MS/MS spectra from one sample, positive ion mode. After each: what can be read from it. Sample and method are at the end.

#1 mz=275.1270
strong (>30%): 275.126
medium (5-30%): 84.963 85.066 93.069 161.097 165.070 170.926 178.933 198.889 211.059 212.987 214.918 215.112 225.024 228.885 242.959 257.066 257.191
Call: No formula scored well. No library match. It comes off at 10.7 min.

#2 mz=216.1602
strong (>30%): 88.112 [C5H14N+] 170.155 [C10H20NO+] 198.150 [C11H20NO2+]
medium (5-30%): 57.070 [C4H9+] 72.089 131.923 134.913 147.969 152.144 [C10H18N+] 153.911 166.956 198.934
weak (<5%): 71.083 84.960 156.140 184.135 199.155 200.132
Call: C11H22NO3+; most likely C11H21NO3 as [M+H]+. No structure assigned. Estimated probability 0.86. It comes off at 10.6 min.

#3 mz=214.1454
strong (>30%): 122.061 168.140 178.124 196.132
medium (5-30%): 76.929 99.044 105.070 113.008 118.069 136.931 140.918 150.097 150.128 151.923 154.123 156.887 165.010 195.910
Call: Best ion formula, uncertain: C11H20NO3+. It comes off at 10.8 min.

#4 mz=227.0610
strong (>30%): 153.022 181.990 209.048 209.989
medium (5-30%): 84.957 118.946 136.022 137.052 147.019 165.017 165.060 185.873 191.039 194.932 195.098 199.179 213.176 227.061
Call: Best ion formula, uncertain: C8H11N4O2S+. It comes off at 10.5 min.

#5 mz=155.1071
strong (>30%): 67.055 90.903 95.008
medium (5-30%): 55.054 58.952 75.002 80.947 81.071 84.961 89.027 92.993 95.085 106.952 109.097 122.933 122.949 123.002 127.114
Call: Best ion formula, uncertain: C9H15O2+. Some main peaks are unassigned, so the spectrum may be mixed. It comes off at 10.7 min.

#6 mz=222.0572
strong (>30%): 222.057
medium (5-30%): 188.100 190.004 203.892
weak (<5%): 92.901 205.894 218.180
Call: Composition C9H13NNaO2S+; not identified further. This ion alone may not settle the call. It comes off at 10.7 min.

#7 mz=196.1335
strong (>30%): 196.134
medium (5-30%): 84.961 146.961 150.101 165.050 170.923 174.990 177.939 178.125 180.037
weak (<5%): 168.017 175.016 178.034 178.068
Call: Best ion formula, uncertain: C11H18NO2+. It comes off at 10.8 min.

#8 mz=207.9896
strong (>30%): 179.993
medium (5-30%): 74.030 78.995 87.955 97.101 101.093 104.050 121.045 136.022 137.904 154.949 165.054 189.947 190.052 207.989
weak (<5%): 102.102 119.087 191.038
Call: Precursor loses CO to 179.993. Ranked ion formulas (unconfirmed): C9H6NOS2+ 0.68. Top candidate: [M+H]+ of C9H5NOS2. Under C9H6NOS2+: main product ions: 179.993 C8H6NS2+, 136.022 C7H6NS+, 104.050 C7H6N+. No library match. It comes off at 10.6 min.

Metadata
Species: Mus musculus
Instrument: 6545 Q-TOF LC/MS
Study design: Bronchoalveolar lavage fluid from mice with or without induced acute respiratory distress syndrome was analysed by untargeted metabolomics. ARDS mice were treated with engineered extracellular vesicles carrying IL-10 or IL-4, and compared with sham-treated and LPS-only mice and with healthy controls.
Run details: extract: chloroform-methanol-water (1:3:1); material: bronchoalveolar lavage fluid; treatment: sham; latitude and longitude as deposited: 40.00 N, 83.02 W; health: ARDS (acute respiratory distress syndrome)
Data set: Untargeted metabolomics of mice BALF (treatment of ARDS with EVs)
Tags: BALF, Mouse, ARDS, Lung inflammation, Extracellular vesicles
